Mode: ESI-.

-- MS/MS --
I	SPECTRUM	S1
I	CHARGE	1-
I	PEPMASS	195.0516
195.0516 ... 10000 (precursor); 81.8678 ... 3635; 75.0092 ... 7427 (C2H3O3-); 63.0817 ... 3474
59.0137 ... 6001 (C2H3O2-)
Call: Tentatively Gluconic acid, O=C(O)C(O)C(O)C(O)C(O)CO or a related isomer (C6H12O7, [M-H]-). A better scan would help confirm this. (p = 0.59). Retention time: 14.7 min. Energy setting: 53.
Structure candidates for C6H12O7 [M-H]-, most likely first: Gluconic acid, O=C(O)C(O)C(O)C(O)C(O)CO: 35% | 6-(hydroxymethyl)oxane-2,2,3,4,5-pentol, OCC1OC(O)(O)C(O)C(O)C1O: 4% | 2-[(1R)-1,2-dihydroxyethoxy]-3,4-dihydroxybutanoic acid, O=C(O)C(OC(O)CO)C(O)CO: 4% | 2-hydroperoxy-6-(hydroxymethyl)oxane-3,4,5-triol, OCC1OC(OO)C(O)C(O)C1O: 3% | none of these: 54%

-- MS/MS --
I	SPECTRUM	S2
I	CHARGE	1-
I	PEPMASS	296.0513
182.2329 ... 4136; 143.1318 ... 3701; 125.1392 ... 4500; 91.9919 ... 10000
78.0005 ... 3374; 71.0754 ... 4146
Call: Ion formula probably C7H16NNaO8P-. Another ion of the same compound would help confirm this. Much of the strong signal is not assigned to this ion. Retention time: 14.7 min. Energy setting: 53.

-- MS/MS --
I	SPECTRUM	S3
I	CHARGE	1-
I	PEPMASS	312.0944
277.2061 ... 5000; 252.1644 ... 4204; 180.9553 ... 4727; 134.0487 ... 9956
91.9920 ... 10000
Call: Ion formula probably C11H14N5O6-. A better scan would help confirm this. Much of the strong signal is not assigned to this ion. Retention time: 14.7 min. Energy setting: 53.

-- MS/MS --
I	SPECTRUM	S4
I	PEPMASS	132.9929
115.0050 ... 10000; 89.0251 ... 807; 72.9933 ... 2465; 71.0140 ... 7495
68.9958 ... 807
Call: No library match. No formula scored well. Small ions: 71.0140 C3H3O2-. The spectrum may be mixed. Retention time: 14.7 min. Energy setting: 53.

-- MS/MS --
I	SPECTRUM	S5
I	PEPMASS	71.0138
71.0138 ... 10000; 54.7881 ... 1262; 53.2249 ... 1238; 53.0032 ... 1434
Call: Ion formula probably C3H3O2-. A better scan would help confirm this. Retention time: 14.8 min. Energy setting: 53.

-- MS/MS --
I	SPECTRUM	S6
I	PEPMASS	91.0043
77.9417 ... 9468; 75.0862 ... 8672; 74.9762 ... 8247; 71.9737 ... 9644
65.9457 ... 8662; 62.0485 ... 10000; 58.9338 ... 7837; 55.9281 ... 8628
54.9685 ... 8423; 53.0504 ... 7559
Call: Likely inorganic or metal-containing ion. (p = 0.65). Retention time: 14.9 min. Energy setting: 53.

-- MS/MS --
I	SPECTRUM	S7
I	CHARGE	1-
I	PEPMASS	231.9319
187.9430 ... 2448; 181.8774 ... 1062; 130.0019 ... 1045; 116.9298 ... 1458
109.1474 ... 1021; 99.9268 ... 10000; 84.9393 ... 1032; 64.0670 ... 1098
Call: Likely inorganic or metal-containing ion. (p = 0.80). Retention time: 14.9 min. Energy setting: 53.

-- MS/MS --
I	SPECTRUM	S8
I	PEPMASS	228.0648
168.0441 ... 901 (C4H11NO4P- (piece *[N+](C)(C)CCOP(=O)([O-])O)); 78.9594 ... 10000 (O3P- metaphosphate)
Call: [M+HCOO]- of C5H14NO4P, probably Phosphocholine, C[N+](C)(C)CCOP(=O)([O-])O. A better scan would help confirm this. (p = 0.80). Retention time: 14.9 min. Energy setting: 53.
Structure candidates, most likely first: Phosphocholine, C[N+](C)(C)CCOP(=O)([O-])O as [M+HCOO]-: 80% | Demanyl phosphate, CN(C)CCOP(=O)(O)O as [M+CH3COO]-: 3% | none of these: 17%

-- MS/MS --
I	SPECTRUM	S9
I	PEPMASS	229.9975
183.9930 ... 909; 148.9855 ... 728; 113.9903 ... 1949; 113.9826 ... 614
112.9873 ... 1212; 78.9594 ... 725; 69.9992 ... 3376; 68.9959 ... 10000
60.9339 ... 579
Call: Ion formula probably C4H3F6O4-. The selected precursor is its M+1 isotope peak. (p = 0.82). Retention time: 14.9 min. Energy setting: 53.

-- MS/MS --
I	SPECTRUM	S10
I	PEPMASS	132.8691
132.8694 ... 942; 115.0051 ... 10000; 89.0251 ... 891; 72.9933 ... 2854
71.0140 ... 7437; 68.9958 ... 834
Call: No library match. No formula scored well. The spectrum may be mixed. Retention time: 14.9 min. Energy setting: 53.

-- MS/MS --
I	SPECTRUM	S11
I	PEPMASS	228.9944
182.9895 ... 761 (C3HF6O2-); 112.9870 ... 3059; 68.9958 ... 10000 (CF3-)
Call: Ion formula probably C4H3F6O4-. (p = 0.84). Retention time: 15.0 min. Energy setting: 53.

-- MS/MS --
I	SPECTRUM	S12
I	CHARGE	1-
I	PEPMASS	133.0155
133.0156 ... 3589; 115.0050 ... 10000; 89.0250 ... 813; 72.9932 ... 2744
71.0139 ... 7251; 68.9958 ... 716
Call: Ion formula probably C5HN4O-. A better scan would help confirm this. Retention time: 15.0 min. Energy setting: 53.

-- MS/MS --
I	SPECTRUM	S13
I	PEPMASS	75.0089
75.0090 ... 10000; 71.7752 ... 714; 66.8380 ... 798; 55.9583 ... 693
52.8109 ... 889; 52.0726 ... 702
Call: Ion formula probably C2H3O3-. Possibly formed in the source. Retention time: 15.0 min. Energy setting: 53.

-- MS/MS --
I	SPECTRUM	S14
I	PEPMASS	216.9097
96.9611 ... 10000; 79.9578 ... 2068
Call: Likely inorganic or metal-containing ion. A better scan would help confirm this. (p = 0.78). Retention time: 15.0 min. Energy setting: 53.

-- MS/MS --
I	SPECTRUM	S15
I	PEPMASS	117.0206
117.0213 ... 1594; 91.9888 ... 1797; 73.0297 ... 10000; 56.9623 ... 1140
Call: Ion formula probably C5HN4-. Another ion of the same compound would help confirm this. Retention time: 15.0 min. Energy setting: 53.

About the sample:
Organism: Mus musculus
MS platform: Thermo Q Exactive Orbitrap
Material: duodenum intestinal content
Time: 4 h after injection
Treatment: vehicle (saline)
This injection: treatment group: Vehicle; chromatography: HILIC; Merck SeQuant ZIC-HILIC (150 x 2.1 mm, 5 µm); sample source: Intestinal content
Title: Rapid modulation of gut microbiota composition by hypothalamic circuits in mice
